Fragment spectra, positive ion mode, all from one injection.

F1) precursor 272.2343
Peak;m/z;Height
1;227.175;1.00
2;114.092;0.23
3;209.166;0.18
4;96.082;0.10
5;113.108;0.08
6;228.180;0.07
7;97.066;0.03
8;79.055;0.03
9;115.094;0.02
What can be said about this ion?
Neutral losses: C2H7N to 227.175. Retention time: 90 s.

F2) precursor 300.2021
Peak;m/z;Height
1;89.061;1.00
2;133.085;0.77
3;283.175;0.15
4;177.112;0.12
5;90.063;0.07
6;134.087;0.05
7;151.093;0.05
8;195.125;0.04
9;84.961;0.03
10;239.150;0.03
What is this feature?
The ion is C12H30NO7+. A better scan would help confirm this. Retention time: 157 s.

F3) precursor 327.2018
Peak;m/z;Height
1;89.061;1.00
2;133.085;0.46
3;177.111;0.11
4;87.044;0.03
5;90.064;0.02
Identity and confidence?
Likely heptaethylene glycol, OCCOCCOCCOCCOCCOCCOCCO (C14H30O8, [M+H]+). Class: Organooxygen compounds. A better scan would help confirm this. Retention time: 170 s.
Ranked candidates for C14H30O8 [M+H]+: heptaethylene glycol, OCCOCCOCCOCCOCCOCCOCCO, p=0.90 | not listed, p=0.10

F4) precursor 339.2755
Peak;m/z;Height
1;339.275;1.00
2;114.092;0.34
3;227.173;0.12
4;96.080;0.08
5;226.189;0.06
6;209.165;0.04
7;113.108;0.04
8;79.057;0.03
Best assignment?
Tentative composition C18H35N4O2+. Another ion of the same compound would help confirm this. Retention time: 174 s.

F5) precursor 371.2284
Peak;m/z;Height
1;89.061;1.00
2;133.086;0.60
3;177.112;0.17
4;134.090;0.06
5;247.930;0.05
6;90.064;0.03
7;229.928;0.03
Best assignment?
Tentative composition C16H35O9+. Another ion of the same compound would help confirm this. Retention time: 180 s.

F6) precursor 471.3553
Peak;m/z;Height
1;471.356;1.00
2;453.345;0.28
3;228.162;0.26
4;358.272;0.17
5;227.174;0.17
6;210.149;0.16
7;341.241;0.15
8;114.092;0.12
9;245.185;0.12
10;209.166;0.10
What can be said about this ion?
Peaks explained: 245.185 C12H25N2O3+, 227.174 C12H23N2O2+, 210.149 C12H20NO2+, 114.092 C6H12NO+. The ion is C24H47N4O5+. Retention time: 192 s.

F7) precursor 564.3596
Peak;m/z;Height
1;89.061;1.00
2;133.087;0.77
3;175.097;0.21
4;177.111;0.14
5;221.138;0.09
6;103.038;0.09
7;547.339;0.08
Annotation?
[M+NH4]+ of C24H50O13; best candidate, uncertain: dodecaethylene glycol, OCCOCCOCCOCCOCCOCCOCCOCCOCCOCCOCCOCCO. A better scan would help confirm this. Retention time: 209 s.
Ranked candidates for C24H50O13 [M+NH4]+: dodecaethylene glycol, OCCOCCOCCOCCOCCOCCOCCOCCOCCOCCOCCOCCO, p=0.59 | not listed, p=0.41

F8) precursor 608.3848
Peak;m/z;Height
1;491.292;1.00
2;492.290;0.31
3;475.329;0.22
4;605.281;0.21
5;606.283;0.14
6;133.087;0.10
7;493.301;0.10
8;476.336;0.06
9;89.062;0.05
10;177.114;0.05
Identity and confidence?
The ion is C26H58NO14+. A better scan would help confirm this. Retention time: 214 s.

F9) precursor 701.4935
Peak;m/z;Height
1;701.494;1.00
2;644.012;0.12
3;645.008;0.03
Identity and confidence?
Tentative composition C36H66N6NaO6+. Another ion of the same compound would help confirm this. Retention time: 234 s.

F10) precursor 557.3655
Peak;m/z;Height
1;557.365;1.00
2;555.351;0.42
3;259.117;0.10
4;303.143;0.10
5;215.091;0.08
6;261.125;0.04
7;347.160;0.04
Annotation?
Tentative formulas, best first: C28H54NaO9+, score 0.41. Retention time: 360 s.

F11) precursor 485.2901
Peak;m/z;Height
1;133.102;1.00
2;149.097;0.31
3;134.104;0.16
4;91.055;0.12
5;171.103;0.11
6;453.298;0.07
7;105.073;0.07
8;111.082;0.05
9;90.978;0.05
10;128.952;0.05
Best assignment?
[M+H]+ of C29H40O6; best candidate, uncertain: CCCc1ccc(C2OC(C(O)CO)C3OC(c4ccc(CCC)cc4)OC(CCC)C3O2)cc1. A better scan would help confirm this. Retention time: 455 s.
Ranked candidates for C29H40O6 [M+H]+: CCCc1ccc(C2OC(C(O)CO)C3OC(c4ccc(CCC)cc4)OC(CCC)C3O2)cc1, p=0.56 | not listed, p=0.44

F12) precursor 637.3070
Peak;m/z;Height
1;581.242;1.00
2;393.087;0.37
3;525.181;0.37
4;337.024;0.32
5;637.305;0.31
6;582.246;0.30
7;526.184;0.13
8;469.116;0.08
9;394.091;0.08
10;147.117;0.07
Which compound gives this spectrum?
Assigned ions: 581.242 C29H43O8P2+, 525.181 C25H35O8P2+, 393.087 C15H23O8P2+, 337.024 C11H15O8P2+. Tentative composition C33H51O8P2+. Retention time: 491 s.
Ranked candidates for C33H50O8P2 [M+H]+: CC(C)(C)c1ccc(OP2(=O)OCC3(CO2)COP(=O)(Oc2ccc(C(C)(C)C)cc2C(C)(C)C)OC3)c(C(C)(C)C)c1, p=0.47 | not listed, p=0.53

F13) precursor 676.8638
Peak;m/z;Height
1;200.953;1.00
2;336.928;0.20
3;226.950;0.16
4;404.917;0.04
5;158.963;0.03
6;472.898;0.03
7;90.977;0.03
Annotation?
Likely inorganic or metal-containing ion. Retention time: 560 s.

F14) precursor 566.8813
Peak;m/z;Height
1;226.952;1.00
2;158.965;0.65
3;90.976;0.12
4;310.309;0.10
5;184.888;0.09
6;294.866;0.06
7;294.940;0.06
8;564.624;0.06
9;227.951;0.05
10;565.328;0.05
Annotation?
Likely inorganic or metal-containing ion. Retention time: 566 s.

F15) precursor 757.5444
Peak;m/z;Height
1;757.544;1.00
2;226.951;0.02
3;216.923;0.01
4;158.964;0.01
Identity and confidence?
Tentative composition C40H78NaO11+. Another ion of the same compound would help confirm this. Retention time: 585 s.

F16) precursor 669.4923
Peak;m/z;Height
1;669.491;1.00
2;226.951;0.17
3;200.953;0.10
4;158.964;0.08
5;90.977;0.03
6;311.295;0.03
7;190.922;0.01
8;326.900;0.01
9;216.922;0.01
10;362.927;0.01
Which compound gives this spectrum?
Tentative composition C36H70NaO9+. Another ion of the same compound would help confirm this. Retention time: 592 s.

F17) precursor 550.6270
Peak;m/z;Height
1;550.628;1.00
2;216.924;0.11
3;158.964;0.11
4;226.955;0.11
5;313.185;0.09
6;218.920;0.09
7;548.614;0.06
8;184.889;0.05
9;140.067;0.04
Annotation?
Likely inorganic or metal-containing ion. Retention time: 596 s.

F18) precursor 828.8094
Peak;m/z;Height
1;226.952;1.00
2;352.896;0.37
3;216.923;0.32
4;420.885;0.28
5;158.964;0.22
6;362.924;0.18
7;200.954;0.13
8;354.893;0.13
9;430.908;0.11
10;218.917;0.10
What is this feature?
Reads as salt cluster ion (C11H11O22ClNa13+). Retention time: 624 s.

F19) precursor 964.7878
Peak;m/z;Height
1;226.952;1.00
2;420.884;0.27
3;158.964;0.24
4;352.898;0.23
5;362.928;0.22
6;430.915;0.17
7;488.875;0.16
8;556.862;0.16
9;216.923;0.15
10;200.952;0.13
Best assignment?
Reads as salt cluster ion (C12H14N2O28Na11K2+). Retention time: 624 s.

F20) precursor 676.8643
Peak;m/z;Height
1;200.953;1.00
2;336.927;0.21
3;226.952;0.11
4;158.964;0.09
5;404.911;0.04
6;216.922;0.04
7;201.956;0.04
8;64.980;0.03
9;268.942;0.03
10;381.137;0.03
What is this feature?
Likely inorganic or metal-containing ion. Retention time: 726 s.

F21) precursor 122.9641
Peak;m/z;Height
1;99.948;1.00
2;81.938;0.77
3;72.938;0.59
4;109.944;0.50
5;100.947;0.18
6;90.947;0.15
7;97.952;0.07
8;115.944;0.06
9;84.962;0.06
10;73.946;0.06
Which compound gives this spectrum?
Likely inorganic or metal-containing ion. Retention time: 745 s.

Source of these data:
Source given for the study: Marine Sediment
Mass spectrometer: impact
Method: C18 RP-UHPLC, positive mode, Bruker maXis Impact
Extract: 50% methanol
Material: marine reef sediment
Data set: SEED Sediment Samples Dec 2018
